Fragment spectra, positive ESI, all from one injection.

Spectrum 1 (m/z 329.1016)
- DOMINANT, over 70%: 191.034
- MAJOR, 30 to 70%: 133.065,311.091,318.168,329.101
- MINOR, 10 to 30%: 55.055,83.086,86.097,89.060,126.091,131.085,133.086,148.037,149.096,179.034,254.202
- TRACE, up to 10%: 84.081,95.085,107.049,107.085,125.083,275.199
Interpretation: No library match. No formula scored well. Precursor loses H2O to 311.091. Fragments with one fitting formula: 131.085 C10H11+, 107.085 C8H11+, 95.085 C7H11+, 89.060 C4H9O2+, 86.097 C5H12N+, 84.081 C5H10N+, 83.086 C6H11+, 55.055 C4H7+. Commonly read as 89.060 (polyethylene glycol unit), though other structures fit. Elutes at 4.0 min.

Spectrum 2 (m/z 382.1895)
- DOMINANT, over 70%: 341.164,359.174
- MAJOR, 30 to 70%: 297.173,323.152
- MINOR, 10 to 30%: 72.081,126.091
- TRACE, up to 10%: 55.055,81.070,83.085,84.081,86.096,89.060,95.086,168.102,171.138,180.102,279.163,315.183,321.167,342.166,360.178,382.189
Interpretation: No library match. No formula scored well. Fragments with one fitting formula: 168.102 C9H14NO2+, 95.086 C7H11+, 86.096 C5H12N+, 84.081 C5H10N+, 83.085 C6H11+, 81.070 C6H9+, 72.081 C4H10N+, 55.055 C4H7+. Elutes at 4.5 min.

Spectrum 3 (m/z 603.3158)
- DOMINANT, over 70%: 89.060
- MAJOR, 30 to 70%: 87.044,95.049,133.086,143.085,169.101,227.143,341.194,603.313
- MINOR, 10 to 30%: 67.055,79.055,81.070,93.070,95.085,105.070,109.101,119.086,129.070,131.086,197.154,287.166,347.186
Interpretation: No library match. No formula scored well. Fragments with one fitting formula: 169.101 C13H13+, 143.085 C11H11+, 131.086 C10H11+, 129.070 C10H9+, 119.086 C9H11+, 109.101 C8H13+, 105.070 C8H9+, 95.085 C7H11+, 93.070 C7H9+, 89.060 C4H9O2+, 87.044 C4H7O2+, 81.070 C6H9+, 79.055 C6H7+, 67.055 C5H7+. Commonly read as 89.060 (polyethylene glycol unit), though other structures fit. Elutes at 5.0 min.

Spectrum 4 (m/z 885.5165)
- DOMINANT, over 70%: 81.034
- MAJOR, 30 to 70%: 79.054,81.070,83.049,91.054,93.070,95.049,105.070,131.085
- MINOR, 10 to 30%: 55.055,67.055,95.085,97.065,107.049,117.070,119.085,123.081,125.060,129.070,133.101,143.086,149.096
Interpretation: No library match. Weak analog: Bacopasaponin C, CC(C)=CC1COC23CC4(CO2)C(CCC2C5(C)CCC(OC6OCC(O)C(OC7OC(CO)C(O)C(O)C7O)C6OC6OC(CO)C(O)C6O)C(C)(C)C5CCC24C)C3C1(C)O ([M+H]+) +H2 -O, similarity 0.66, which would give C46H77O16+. No formula scored well. Fragments with one fitting formula: 149.096 C10H13O+, 143.086 C11H11+, 131.085 C10H11+, 129.070 C10H9+, 125.060 C7H9O2+, 123.081 C8H11O+, 119.085 C9H11+, 117.070 C9H9+, 105.070 C8H9+, 95.085 C7H11+, 93.070 C7H9+, 91.054 C7H7+, 83.049 C5H7O+, 81.070 C6H9+, 81.034 C5H5O+, 79.054 C6H7+, 67.055 C5H7+, 55.055 C4H7+. Commonly read as 91.054 (benzyl or tropylium), though other structures fit. Elutes at 4.8 min.

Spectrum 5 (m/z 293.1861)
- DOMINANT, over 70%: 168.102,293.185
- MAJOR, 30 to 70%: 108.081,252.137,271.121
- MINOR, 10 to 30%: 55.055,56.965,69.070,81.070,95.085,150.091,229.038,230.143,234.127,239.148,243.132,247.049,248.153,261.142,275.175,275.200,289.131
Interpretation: Tentative composition C16H25N2O3+. Elutes at 4.8 min.

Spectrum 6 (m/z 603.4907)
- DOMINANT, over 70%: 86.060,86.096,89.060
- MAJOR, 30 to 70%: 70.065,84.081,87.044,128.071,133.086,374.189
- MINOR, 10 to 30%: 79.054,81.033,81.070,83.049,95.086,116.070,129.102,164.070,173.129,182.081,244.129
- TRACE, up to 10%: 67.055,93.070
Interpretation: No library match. No formula scored well. Fragments with one fitting formula: 129.102 C6H13N2O+, 128.071 C6H10NO2+, 116.070 C5H10NO2+, 95.086 C7H11+, 93.070 C7H9+, 89.060 C4H9O2+, 87.044 C4H7O2+, 86.096 C5H12N+, 86.060 C4H8NO+, 84.081 C5H10N+, 83.049 C5H7O+, 81.070 C6H9+, 79.054 C6H7+, 70.065 C4H8N+, 67.055 C5H7+. Commonly read as 89.060 (polyethylene glycol unit), 86.096 (leucine or isoleucine immonium), 84.081 (lysine or pipecolate immonium), though other structures fit. Elutes at 3.1 min.

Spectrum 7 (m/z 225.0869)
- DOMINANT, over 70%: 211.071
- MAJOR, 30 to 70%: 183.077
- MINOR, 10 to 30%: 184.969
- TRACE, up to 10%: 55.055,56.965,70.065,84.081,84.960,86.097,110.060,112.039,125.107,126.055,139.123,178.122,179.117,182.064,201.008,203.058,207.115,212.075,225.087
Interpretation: Ion C10H13N2O4+, likely [M+H]+ of C10H12N2O4; structure open. Elutes at 1.8 min.
Peaks:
- 225.087 precursor
- 211.071 C9H11N2O4+ loss of CH2
- 183.077 C8H11N2O3+ loss of C2H2O
- 125.107 C7H13N2+ loss of C3O4
- 112.039 C5H6NO2+
- 110.060 C6H8NO+
- 84.081 C5H10N+
- 70.065 C4H8N+

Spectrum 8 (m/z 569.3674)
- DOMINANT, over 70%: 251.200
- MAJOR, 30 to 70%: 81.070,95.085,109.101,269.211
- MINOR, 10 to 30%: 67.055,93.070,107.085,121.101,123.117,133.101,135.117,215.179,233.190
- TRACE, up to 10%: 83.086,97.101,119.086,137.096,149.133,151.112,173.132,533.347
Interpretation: Ion C31H53O9+, likely [M+H]+ of C31H52O9; structure open. Elutes at 4.4 min.
Peaks:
- 533.347 C31H49O7+ loss of 2 H2O
- 269.211 C16H29O3+
- 251.200 C16H27O2+
- 233.190 C16H25O+
- 215.179 C16H23+
- 173.132 C13H17+
- 151.112 C10H15O+
- 149.133 C11H17+
- 137.096 C9H13O+
- 135.117 C10H15+
- 123.117 C9H15+
- 119.086 C9H11+
- 109.101 C8H13+
- 107.085 C8H11+
- 97.101 C7H13+
- 95.085 C7H11+
- 93.070 C7H9+
- 83.086 C6H11+
- 81.070 C6H9+
- 67.055 C5H7+

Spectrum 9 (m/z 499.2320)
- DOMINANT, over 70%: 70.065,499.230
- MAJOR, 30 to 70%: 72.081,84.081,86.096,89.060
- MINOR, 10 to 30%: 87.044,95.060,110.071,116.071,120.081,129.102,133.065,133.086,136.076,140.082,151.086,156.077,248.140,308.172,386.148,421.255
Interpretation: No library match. No formula scored well. Fragments with one fitting formula: 156.077 C6H10N3O2+, 140.082 C6H10N3O+, 136.076 C8H10NO+, 129.102 C6H13N2O+, 120.081 C8H10N+, 116.071 C5H10NO2+, 95.060 C5H7N2+, 89.060 C4H9O2+, 87.044 C4H7O2+, 86.096 C5H12N+, 84.081 C5H10N+, 72.081 C4H10N+, 70.065 C4H8N+. Commonly read as 136.076 (tyrosine immonium), 120.081 (phenylalanine immonium), 89.060 (polyethylene glycol unit), though other structures fit. Elutes at 3.0 min.

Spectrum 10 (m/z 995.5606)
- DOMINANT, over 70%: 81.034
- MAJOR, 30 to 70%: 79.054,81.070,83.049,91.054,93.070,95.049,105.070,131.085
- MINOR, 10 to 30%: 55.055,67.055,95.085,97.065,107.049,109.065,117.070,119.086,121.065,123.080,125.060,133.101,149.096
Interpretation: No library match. No formula scored well. Fragments with one fitting formula: 131.085 C10H11+, 125.060 C7H9O2+, 121.065 C8H9O+, 119.086 C9H11+, 117.070 C9H9+, 109.065 C7H9O+, 107.049 C7H7O+, 105.070 C8H9+, 97.065 C6H9O+, 95.085 C7H11+, 95.049 C6H7O+, 93.070 C7H9+, 91.054 C7H7+, 83.049 C5H7O+, 81.070 C6H9+, 81.034 C5H5O+, 79.054 C6H7+, 67.055 C5H7+, 55.055 C4H7+. Commonly read as 91.054 (benzyl or tropylium), though other structures fit. Elutes at 3.4 min.

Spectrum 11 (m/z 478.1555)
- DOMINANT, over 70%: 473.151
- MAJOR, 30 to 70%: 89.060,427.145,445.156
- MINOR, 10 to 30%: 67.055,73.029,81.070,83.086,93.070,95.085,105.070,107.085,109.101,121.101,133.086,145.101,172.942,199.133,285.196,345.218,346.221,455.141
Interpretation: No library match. No formula scored well. Fragments with one fitting formula: 145.101 C11H13+, 109.101 C8H13+, 107.085 C8H11+, 105.070 C8H9+, 95.085 C7H11+, 93.070 C7H9+, 89.060 C4H9O2+, 83.086 C6H11+, 81.070 C6H9+, 73.029 C3H5O2+, 67.055 C5H7+. Commonly read as 89.060 (polyethylene glycol unit), though other structures fit. Elutes at 4.6 min.

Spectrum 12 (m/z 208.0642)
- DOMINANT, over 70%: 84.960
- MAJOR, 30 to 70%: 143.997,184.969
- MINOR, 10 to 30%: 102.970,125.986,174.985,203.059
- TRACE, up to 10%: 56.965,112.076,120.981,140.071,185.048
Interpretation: Likely calcium adduct ion: CaC9H14NO2+. Elutes at 4.4 min.

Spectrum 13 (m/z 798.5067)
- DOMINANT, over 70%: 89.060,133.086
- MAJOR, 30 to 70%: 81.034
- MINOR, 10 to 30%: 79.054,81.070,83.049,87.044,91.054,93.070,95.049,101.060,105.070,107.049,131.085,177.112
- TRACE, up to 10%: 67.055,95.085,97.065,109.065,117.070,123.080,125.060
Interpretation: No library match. No formula scored well. Fragments with one fitting formula: 131.085 C10H11+, 125.060 C7H9O2+, 117.070 C9H9+, 107.049 C7H7O+, 105.070 C8H9+, 101.060 C5H9O2+, 97.065 C6H9O+, 95.085 C7H11+, 93.070 C7H9+, 91.054 C7H7+, 89.060 C4H9O2+, 87.044 C4H7O2+, 83.049 C5H7O+, 81.070 C6H9+, 81.034 C5H5O+, 79.054 C6H7+, 67.055 C5H7+. Commonly read as 89.060 (polyethylene glycol unit), though other structures fit. Elutes at 3.1 min.

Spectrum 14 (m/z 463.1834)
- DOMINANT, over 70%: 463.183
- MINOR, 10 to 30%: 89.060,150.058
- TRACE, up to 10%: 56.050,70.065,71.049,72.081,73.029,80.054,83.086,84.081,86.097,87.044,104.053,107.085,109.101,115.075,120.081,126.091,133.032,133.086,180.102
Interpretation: Composition C24H28N2NaO6+; not identified further. Likely class: Cinnamic acids and derivatives. This ion alone may not settle the call. Elutes at 3.8 min.
Peaks:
- 463.183 precursor
- 180.102 C10H14NO2+
- 126.091 C7H12NO+
- 120.081 C8H10N+
- 115.075 C6H11O2+
- 109.101 C8H13+
- 107.085 C8H11+
- 87.044 C4H7O2+
- 86.097 C5H12N+
- 84.081 C5H10N+
- 83.086 C6H11+
- 73.029 C3H5O2+
- 72.081 C4H10N+
- 71.049 C4H7O+
- 70.065 C4H8N+
- 56.050 C3H6N+

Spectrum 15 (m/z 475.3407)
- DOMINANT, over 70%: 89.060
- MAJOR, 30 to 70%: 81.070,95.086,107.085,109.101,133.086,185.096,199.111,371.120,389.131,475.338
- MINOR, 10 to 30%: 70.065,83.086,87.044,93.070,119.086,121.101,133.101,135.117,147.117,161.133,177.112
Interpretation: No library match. No formula scored well. Fragments with one fitting formula: 161.133 C12H17+, 147.117 C11H15+, 135.117 C10H15+, 119.086 C9H11+, 109.101 C8H13+, 107.085 C8H11+, 95.086 C7H11+, 93.070 C7H9+, 89.060 C4H9O2+, 87.044 C4H7O2+, 83.086 C6H11+, 81.070 C6H9+, 70.065 C4H8N+. Commonly read as 89.060 (polyethylene glycol unit), 70.065 (proline immonium), though other structures fit. Elutes at 4.5 min.

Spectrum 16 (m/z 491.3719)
- DOMINANT, over 70%: 201.127,491.379
- MAJOR, 30 to 70%: 89.060,219.138
- MINOR, 10 to 30%: 73.029,81.070,95.085,107.086,109.101,115.075,121.101,123.117,133.086,135.117,173.096,215.143,455.352
- TRACE, up to 10%: 69.070,87.044,93.070,147.117,203.143
Interpretation: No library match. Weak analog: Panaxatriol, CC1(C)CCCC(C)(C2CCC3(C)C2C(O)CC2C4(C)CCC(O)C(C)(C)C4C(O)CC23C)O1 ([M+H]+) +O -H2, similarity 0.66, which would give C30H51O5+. No formula scored well. Precursor loses 2 H2O to 455.352. Fragments with one fitting formula: 147.117 C11H15+, 135.117 C10H15+, 123.117 C9H15+, 109.101 C8H13+, 107.086 C8H11+, 95.085 C7H11+, 93.070 C7H9+, 89.060 C4H9O2+, 87.044 C4H7O2+, 81.070 C6H9+, 73.029 C3H5O2+, 69.070 C5H9+. Commonly read as 89.060 (polyethylene glycol unit), though other structures fit. Elutes at 4.2 min.

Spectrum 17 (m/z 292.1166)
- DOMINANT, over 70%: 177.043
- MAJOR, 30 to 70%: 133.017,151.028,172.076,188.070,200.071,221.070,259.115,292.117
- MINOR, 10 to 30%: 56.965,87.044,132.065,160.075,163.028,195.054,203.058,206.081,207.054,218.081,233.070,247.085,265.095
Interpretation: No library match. No formula scored well. Precursor loses C5H8O4 to 160.075. Fragments with one fitting formula: 132.065 C5H10NO3+, 87.044 C4H7O2+. Elutes at 0.9 min.

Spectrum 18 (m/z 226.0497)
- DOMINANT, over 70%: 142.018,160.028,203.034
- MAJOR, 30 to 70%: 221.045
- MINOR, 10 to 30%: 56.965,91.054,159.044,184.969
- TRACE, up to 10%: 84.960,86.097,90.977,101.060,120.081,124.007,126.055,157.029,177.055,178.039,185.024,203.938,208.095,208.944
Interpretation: Likely calcium adduct ion: CaC7H12N3O3+. Elutes at 1.5 min.

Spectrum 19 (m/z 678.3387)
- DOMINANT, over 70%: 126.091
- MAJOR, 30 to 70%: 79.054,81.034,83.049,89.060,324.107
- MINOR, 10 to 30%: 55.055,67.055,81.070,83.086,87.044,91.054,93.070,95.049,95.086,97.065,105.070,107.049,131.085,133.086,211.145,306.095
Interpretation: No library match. Ranked ion formulas (unconfirmed): C35H53NO10P+ (100% of fragment height). Fragments with one fitting formula: 131.085 C10H11+, 107.049 C7H7O+, 105.070 C8H9+, 97.065 C6H9O+, 95.086 C7H11+, 93.070 C7H9+, 91.054 C7H7+, 89.060 C4H9O2+, 87.044 C4H7O2+, 83.086 C6H11+, 83.049 C5H7O+, 81.070 C6H9+, 81.034 C5H5O+, 79.054 C6H7+, 67.055 C5H7+, 55.055 C4H7+. Commonly read as 91.054 (benzyl or tropylium), 89.060 (polyethylene glycol unit), though other structures fit. Elutes at 4.0 min.

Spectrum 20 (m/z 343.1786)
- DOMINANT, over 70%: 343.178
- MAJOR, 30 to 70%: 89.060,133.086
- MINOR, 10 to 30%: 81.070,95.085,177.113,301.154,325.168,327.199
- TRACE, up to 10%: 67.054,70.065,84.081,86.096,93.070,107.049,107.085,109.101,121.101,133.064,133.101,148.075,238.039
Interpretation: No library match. Ranked ion formulas (unconfirmed): C16H28N2O4P+ (84% of fragment height). Precursor loses H2O to 325.168. Fragments with one fitting formula: 109.101 C8H13+, 107.085 C8H11+, 95.085 C7H11+, 93.070 C7H9+, 89.060 C4H9O2+, 86.096 C5H12N+, 84.081 C5H10N+, 81.070 C6H9+, 70.065 C4H8N+, 67.054 C5H7+. Commonly read as 89.060 (polyethylene glycol unit), though other structures fit. Elutes at 4.4 min.

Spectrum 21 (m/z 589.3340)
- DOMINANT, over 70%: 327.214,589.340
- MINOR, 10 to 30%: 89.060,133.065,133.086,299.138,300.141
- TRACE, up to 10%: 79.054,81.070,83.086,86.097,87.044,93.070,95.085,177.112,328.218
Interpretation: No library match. No formula scored well. Fragments with one fitting formula: 95.085 C7H11+, 89.060 C4H9O2+, 87.044 C4H7O2+, 81.070 C6H9+. Commonly read as 89.060 (polyethylene glycol unit), though other structures fit. Elutes at 5.0 min.

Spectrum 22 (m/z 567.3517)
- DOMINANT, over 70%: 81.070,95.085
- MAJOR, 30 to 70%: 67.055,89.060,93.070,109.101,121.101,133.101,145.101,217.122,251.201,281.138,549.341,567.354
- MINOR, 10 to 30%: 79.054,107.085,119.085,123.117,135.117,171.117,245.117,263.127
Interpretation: Ion C31H51O9+, likely [M+H]+ of C31H50O9; structure open. Elutes at 4.2 min.
Candidates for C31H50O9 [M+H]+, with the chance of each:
- CC1(CO)C2CC3(C(C=O)CCC13)C(OC(=O)CCCCCCCC(O)C(O)CCCCCCO)C=C2C(=O)O 44%
- CC1(C)C2CC3(C(C=O)CCC13)C(O)C(OC(=O)CCCCCCCC(O)C(O)CCCCCCO)=C2C(=O)O (in silico) 3%
- something else 53%
Peaks:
- 567.354 precursor
- 549.341 C31H49O8+ loss of H2O
- 281.138 C15H21O5+
- 263.127 C15H19O4+
- 251.201 C16H27O2+
- 245.117 C15H17O3+
- 217.122 C14H17O2+
- 171.117 C13H15+
- 145.101 C11H13+
- 135.117 C10H15+
- 123.117 C9H15+
- 119.085 C9H11+
- 109.101 C8H13+
- 107.085 C8H11+
- 95.085 C7H11+
- 93.070 C7H9+
- 81.070 C6H9+
- 79.054 C6H7+
- 67.055 C5H7+

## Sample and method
Organism or sample type: Homo sapiens
Instrument: Q Exactive
Study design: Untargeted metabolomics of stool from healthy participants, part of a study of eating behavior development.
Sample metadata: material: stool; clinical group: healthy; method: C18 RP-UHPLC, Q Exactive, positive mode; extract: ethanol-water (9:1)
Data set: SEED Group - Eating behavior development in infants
Keywords: Metabolomics
MassIVE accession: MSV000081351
